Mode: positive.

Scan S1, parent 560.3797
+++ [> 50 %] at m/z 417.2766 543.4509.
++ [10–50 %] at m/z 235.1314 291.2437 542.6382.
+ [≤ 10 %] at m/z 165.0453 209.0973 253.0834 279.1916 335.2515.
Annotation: Tentative composition C29H54NO9+. This scan alone may not settle the call. Much of the strong signal is not assigned to this ion. RT 19.6 min.

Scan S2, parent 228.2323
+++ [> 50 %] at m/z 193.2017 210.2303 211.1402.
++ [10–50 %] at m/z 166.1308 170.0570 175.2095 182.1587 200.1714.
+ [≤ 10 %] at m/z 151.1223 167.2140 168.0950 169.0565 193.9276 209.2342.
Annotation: Tentative composition C14H30NO+. This scan alone may not settle the call. RT 19.6 min.

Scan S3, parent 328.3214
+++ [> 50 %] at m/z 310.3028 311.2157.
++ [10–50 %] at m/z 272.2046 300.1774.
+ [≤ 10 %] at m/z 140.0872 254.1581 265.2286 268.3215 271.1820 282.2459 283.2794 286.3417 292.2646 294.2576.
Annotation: Tentative composition C20H42NO2+. RT 19.6 min.

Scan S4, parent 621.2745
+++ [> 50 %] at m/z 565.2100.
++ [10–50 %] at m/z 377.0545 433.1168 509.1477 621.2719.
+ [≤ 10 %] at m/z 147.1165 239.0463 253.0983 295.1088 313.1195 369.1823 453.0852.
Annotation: Precursor loses C4H8 to 565.2100. Small ions: 147.1165 C11H15+. RT 19.5 min.

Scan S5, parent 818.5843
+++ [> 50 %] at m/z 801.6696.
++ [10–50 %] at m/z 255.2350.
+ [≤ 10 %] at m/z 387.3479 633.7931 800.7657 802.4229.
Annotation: Composition C40H84NO15+; not identified further. This scan alone may not settle the call. Much of the strong signal is not assigned to this ion. RT 19.5 min.

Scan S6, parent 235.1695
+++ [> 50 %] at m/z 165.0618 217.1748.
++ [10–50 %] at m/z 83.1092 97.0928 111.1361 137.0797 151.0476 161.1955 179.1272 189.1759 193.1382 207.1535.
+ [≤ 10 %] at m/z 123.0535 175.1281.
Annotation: Composition C15H23O2+; not identified further. This scan alone may not settle the call. Much of the strong signal is not assigned to this ion. RT 19.4 min.

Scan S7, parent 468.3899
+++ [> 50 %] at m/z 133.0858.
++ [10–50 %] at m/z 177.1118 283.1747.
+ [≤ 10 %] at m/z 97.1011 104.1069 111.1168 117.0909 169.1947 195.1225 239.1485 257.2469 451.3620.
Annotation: [M+NH4]+ of C24H50O7; a weak lead is Hexaethylene glycol monododecyl ether, CCCCCCCCCCCCOCCOCCOCCOCCOCCOCCO or something close to it. Class: Organooxygen compounds. RT 19.7 min.
Peak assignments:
- 97.1011 C7H13+
- 111.1168 C8H15+
- 117.0909 C6H13O2+
- 195.1225 C8H19O5+
- 239.1485 C10H23O6+
- 257.2469 C16H33O2+
- 283.1747 C12H27O7+ (C12H27N lost)
- 451.3620 C24H51O7+ (NH3 lost)
Chance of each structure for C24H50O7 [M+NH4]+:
- Hexaethylene glycol monododecyl ether, CCCCCCCCCCCCOCCOCCOCCOCCOCCOCCO: 0.34
- other: 0.66

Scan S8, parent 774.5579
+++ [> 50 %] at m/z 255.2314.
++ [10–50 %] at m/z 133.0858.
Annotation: [M+NH4]+ of C38H76O14; a weak lead is CCCCCCCCCCCCCC(=O)OCCOCCOCCOCCOCCOCCOCCOCCOCCOCCOCCOCCO or something close to it. RT 19.7 min.
Peak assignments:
- 133.0858 C6H13O3+
- 255.2314 C16H31O2+
Chance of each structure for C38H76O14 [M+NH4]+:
- CCCCCCCCCCCCCC(=O)OCCOCCOCCOCCOCCOCCOCCOCCOCCOCCOCCOCCO: 0.33
- other: 0.67

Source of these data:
Species: Homo sapiens
Mass spectrometer: LTQ Orbitrap Velos
Sample metadata: material: primary lung fibroblasts; treatment: mock infection (control); method: lipidomics LC-MS/MS, HSST3 column, positive mode; time: 36 h
Title: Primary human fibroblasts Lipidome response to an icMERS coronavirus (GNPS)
